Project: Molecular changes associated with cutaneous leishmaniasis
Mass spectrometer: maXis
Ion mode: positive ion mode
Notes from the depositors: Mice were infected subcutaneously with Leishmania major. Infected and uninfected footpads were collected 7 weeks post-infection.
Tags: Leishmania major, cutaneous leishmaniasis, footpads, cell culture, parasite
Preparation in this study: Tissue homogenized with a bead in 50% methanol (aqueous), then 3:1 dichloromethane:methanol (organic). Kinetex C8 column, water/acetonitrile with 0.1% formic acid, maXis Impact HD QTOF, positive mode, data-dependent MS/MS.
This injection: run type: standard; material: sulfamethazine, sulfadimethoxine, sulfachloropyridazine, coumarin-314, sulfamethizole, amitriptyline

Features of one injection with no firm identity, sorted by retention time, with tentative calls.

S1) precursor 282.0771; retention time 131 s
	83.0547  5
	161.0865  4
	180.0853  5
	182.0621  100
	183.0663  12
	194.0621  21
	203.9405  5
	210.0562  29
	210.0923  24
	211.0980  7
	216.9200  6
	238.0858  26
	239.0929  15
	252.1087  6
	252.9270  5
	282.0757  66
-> Precursor loses CO2 to 238.0858. Tentative formulas, best first: C16H12NO4+ (54% of fragment height). Top candidate: [M+H]+ of C16H11NO4. If C16H12NO4+: peaks explained: 238.0858 C15H12NO2+, 210.0923 C14H12NO+, 210.0562 C13H8NO2+, 194.0621 C13H8NO+, 182.0621 C12H8NO+.

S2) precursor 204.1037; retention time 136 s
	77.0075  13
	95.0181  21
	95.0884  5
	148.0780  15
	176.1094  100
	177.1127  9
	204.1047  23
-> Ion formula probably C12H14NO2+.
Chance of each structure for C12H13NO2 [M+H]+: 1-ethyl-5-hydroxy-2-methylindole-3-carbaldehyde, CCn1c(C)c(C=O)c2cc(O)ccc21, p=30%; not listed, p=70%
Fragment ions: 176.1094: C11H14NO+ (CO lost)

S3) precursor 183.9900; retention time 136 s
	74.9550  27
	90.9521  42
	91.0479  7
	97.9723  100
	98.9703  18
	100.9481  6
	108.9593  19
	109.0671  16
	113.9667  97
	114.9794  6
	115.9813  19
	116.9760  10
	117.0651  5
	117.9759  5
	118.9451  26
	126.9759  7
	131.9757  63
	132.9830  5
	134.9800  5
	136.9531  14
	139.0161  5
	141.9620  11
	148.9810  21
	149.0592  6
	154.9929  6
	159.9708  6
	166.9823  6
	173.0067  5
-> Reads as inorganic or metal-containing ion.

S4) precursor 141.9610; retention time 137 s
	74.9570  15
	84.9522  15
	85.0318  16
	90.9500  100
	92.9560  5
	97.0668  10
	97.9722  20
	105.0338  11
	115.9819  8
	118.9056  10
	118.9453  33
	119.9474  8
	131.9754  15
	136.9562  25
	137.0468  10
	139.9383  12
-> Reads as inorganic or metal-containing ion. This scan alone may not settle the call.

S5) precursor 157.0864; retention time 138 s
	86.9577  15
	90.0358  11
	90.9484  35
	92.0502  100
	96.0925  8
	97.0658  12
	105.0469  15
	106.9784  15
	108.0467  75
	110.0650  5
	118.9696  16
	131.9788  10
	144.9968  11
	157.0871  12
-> Ion formula probably C8H13O3+. This scan alone may not settle the call. Much of the strong signal is not assigned to this ion.

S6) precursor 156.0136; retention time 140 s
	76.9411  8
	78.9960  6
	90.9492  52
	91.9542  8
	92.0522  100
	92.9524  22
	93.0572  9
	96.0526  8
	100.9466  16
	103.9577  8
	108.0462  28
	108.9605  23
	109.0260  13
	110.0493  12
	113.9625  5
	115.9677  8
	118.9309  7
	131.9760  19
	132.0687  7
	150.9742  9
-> Ion formula probably C3H10NO2S2+. May be an in-source fragment. Much of the strong signal is not assigned to this ion.

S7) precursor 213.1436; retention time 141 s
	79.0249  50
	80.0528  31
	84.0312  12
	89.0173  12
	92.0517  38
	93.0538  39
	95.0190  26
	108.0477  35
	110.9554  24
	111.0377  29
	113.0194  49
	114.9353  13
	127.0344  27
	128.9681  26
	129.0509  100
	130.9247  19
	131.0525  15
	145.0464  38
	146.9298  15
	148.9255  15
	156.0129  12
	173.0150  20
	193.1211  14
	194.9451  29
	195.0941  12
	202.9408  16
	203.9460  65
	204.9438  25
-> Not annotated.

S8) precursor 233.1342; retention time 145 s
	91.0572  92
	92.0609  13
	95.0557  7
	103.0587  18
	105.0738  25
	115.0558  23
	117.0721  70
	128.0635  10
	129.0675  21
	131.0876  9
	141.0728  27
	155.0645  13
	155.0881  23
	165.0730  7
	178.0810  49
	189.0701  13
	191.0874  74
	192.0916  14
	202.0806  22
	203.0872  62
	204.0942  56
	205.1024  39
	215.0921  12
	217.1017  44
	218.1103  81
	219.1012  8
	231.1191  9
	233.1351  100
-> The ion is C18H17+.
Fragment ions: 115.0558: C9H7+; 131.0876: C10H11+; 189.0701: C15H9+ (C3H8 lost); 191.0874: C15H11+ (C3H6 lost); 203.0872: C16H11+ (C2H6 lost); 205.1024: C16H13+ (C2H4 lost); 217.1017: C17H13+ (CH4 lost); 233.1351: precursor

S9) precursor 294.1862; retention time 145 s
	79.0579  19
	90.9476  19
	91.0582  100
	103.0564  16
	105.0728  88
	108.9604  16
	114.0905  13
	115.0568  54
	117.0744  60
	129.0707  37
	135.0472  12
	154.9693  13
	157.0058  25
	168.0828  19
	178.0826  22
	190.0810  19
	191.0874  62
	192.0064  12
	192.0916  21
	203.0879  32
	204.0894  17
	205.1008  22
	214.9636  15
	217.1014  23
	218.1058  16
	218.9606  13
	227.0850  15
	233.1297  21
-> The ion is C20H24NO+. Much of the strong signal is not assigned to this ion.

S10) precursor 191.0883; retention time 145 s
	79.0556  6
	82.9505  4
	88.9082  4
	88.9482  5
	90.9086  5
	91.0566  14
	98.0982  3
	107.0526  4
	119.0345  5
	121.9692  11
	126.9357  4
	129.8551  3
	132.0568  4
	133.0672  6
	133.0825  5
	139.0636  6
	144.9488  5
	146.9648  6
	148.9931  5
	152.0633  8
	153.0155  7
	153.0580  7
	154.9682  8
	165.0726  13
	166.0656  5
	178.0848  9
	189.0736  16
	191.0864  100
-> No annotation.

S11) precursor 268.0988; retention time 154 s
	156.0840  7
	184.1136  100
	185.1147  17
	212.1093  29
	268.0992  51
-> Ion formula probably C16H14NO3+.
Chance of each structure for C16H15NO4 [M+H-H2O]+: Coumarin 343, O=C(O)c1cc2cc3c4c(c2oc1=O)CCCN4CCC3, p=46%; not listed, p=54%
Fragment ions: 184.1136: C13H14N+ (C3O3 lost); 212.1093: C14H14NO+ (C2O2 lost); 268.0992: precursor

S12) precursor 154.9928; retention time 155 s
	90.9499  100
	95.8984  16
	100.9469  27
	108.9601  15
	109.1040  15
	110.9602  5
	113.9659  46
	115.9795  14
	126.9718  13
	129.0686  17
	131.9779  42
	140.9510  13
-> Reads as inorganic or metal-containing ion.

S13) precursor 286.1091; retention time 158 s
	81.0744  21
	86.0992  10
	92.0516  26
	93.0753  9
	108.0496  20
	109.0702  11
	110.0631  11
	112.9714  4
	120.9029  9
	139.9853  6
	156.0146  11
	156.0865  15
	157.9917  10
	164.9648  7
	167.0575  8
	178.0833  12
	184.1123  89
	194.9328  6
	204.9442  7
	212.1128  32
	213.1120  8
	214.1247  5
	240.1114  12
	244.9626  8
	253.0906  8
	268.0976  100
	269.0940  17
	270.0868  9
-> Likely formula C16H15NO4 ([M+H]+, ion C16H16NO4+).
Chance of each structure for C16H15NO4 [M+H]+: Coumarin 343, O=C(O)c1cc2cc3c4c(c2oc1=O)CCCN4CCC3, p=46%; not listed, p=54%
Fragment ions: 184.1123: C13H14N+; 214.1247: C14H16NO+ (C2O3 lost); 268.0976: C16H14NO3+ (H2O lost)

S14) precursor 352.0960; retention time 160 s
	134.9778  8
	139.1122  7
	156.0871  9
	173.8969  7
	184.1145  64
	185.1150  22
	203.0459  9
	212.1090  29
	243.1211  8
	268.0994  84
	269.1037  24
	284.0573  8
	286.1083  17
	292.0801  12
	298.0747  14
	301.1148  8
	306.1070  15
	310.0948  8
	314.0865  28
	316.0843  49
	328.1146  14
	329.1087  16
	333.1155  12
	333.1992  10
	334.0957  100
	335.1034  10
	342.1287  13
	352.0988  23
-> Ion formula probably C18H19KNO4+. Much of the strong signal is not assigned to this ion.

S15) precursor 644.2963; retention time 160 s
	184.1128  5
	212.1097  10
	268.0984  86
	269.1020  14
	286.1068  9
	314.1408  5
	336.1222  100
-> Tentative formulas, best first: C30H46NO14+ (100% of fragment height).

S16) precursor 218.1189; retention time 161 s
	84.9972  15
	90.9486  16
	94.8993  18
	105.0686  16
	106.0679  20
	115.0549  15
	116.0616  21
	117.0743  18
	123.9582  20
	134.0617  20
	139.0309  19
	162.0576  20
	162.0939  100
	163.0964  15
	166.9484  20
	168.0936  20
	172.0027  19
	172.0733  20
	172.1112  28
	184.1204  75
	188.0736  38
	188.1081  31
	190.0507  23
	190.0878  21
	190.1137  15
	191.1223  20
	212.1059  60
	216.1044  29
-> Precursor loses C2H4 to 190.0878, CH2O to 188.1081, C4H8 to 162.0576.

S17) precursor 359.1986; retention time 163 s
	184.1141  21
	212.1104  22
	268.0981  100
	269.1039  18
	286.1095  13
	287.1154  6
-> The ion is C20H27N2O4+. Much of the strong signal is not assigned to this ion.

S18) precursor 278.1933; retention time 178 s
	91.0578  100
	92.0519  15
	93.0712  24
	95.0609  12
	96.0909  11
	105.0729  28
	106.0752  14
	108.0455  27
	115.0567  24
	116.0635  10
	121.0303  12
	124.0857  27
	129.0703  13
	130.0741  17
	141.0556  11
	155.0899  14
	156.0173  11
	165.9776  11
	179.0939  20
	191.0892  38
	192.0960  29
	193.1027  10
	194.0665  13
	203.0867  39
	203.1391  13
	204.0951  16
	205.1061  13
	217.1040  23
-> Ion formula probably C20H24N+. Much of the strong signal is not assigned to this ion.

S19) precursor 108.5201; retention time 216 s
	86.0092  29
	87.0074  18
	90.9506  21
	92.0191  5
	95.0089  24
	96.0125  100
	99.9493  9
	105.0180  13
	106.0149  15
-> Unknown.
